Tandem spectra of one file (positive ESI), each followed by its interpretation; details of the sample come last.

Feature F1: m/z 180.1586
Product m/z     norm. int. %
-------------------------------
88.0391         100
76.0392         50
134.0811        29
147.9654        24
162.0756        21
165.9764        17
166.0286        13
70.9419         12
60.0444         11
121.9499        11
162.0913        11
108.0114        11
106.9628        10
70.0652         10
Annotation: No annotation. Elutes at 36 s.

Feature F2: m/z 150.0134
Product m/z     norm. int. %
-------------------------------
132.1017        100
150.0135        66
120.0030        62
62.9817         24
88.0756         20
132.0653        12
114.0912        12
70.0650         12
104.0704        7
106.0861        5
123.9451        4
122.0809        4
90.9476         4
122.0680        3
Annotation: Precursor loses CH2O to 120.0030. Elutes at 112 s.

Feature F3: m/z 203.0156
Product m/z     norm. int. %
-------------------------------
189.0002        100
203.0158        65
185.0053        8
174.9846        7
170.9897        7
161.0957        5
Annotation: Reads as calcium adduct ion (CaC5H11N2O2S+). Confidence 0.80. Elutes at 94 s.

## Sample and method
Mass spectrometer: Q Exactive HF
Extract: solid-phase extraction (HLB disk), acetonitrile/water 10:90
Material: river surface water
Method: LC-HRMS Q Exactive HF, positive mode
Setting: river, Luxembourg monitoring
Title: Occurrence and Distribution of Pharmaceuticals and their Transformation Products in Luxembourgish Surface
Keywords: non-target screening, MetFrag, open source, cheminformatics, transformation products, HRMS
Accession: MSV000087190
